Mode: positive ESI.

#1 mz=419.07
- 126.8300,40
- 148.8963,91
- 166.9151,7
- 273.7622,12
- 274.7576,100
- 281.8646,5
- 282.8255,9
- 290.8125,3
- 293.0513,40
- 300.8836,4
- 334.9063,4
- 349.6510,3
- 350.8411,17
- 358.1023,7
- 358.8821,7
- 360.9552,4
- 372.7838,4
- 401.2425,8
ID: Reads as inorganic or metal-containing ion. (p = 0.65). RT = 61.8 min

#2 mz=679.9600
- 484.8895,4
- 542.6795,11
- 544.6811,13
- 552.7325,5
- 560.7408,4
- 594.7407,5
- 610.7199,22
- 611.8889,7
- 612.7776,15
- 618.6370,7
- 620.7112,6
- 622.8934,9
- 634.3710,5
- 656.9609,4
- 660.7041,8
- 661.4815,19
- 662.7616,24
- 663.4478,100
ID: Reads as inorganic or metal-containing ion. (p = 0.65). RT = 55.8 min

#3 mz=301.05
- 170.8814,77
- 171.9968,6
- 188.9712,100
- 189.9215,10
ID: Reads as inorganic or metal-containing ion. (p = 0.65). RT = 51.2 min

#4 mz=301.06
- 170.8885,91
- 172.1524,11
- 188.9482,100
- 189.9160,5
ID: Reads as inorganic or metal-containing ion. (p = 0.65). RT = 62.3 min

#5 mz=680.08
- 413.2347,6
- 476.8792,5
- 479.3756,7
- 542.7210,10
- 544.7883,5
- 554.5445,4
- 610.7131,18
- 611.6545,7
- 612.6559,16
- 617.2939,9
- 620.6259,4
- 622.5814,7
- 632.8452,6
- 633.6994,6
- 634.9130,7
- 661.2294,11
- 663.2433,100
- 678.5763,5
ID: Reads as inorganic or metal-containing ion. (p = 0.65). RT = 48.3 min

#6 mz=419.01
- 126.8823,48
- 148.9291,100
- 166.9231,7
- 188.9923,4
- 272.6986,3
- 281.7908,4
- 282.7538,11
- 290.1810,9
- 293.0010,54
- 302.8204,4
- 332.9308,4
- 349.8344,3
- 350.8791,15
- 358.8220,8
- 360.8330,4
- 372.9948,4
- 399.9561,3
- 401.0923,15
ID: Reads as inorganic or metal-containing ion. (p = 0.65). RT = 64.4 min

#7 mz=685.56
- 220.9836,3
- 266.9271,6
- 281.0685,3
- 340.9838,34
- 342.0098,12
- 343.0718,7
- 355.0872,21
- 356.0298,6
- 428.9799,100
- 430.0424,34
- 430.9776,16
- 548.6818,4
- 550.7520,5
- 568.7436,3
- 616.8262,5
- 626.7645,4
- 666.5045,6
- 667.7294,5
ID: Reads as inorganic or metal-containing ion. (p = 0.65). RT = 63.5 min

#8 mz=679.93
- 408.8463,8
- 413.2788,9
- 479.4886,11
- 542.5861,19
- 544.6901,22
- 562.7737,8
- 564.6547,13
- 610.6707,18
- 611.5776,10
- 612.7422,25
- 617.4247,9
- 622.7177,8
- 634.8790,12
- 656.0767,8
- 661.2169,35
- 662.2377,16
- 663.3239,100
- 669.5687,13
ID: Reads as inorganic or metal-containing ion. (p = 0.65). RT = 50.5 min

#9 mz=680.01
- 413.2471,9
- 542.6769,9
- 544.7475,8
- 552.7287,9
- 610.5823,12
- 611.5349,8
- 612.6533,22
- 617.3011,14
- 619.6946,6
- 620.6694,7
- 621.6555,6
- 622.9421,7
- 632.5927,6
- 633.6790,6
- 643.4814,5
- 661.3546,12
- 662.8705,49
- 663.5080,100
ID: Reads as inorganic or metal-containing ion. (p = 0.65). RT = 48.9 min

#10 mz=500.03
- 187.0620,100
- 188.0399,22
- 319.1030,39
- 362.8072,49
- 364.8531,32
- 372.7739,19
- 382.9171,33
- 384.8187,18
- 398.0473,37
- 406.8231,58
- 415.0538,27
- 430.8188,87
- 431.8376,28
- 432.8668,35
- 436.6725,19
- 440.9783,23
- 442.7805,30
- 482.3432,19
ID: Reads as inorganic or metal-containing ion. (p = 0.65). RT = 50.9 min

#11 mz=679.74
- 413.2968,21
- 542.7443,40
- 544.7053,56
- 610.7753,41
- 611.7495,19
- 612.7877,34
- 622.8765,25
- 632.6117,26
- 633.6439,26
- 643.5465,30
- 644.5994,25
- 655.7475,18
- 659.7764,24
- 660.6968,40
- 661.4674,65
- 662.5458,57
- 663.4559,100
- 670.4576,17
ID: Reads as inorganic or metal-containing ion. (p = 0.65). RT = 58.4 min

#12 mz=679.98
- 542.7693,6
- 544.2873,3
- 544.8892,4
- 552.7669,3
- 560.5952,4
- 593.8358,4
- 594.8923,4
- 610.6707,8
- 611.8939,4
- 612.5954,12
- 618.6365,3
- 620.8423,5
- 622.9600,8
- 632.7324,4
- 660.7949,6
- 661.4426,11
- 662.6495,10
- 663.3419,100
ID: Reads as inorganic or metal-containing ion. (p = 0.65). RT = 56.8 min

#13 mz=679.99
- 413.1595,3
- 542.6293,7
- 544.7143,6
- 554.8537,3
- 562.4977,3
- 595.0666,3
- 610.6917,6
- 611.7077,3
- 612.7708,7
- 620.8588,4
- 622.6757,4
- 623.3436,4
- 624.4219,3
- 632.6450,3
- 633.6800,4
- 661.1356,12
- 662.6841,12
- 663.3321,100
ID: Reads as inorganic or metal-containing ion. (p = 0.65). RT = 59.9 min

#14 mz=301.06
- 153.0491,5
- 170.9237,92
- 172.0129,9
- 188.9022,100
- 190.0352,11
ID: Reads as inorganic or metal-containing ion. (p = 0.65). RT = 55.3 min

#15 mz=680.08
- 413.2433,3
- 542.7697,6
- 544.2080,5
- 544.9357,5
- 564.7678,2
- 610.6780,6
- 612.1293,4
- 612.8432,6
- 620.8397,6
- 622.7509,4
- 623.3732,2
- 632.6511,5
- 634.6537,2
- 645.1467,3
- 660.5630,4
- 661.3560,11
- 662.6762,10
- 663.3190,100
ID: Reads as inorganic or metal-containing ion. (p = 0.65). RT = 55.7 min

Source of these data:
Organism: Ostreococcus marinus
Acquired on: LTQ XL
Preparation in this study: Total lipid extracts of phytoplankton cultures analysed by LC-MS on an LTQ XL in positive ion mode.
Extract: total lipid extract
Method: LTQ XL, positive mode
Data set: Eukaryotic marine phytoplankton cultures total lipid extracts positive mode
Keywords: intact polar lipids, eukaryotic marine phytoplankton, phytoplankton cultures, lipids
Repository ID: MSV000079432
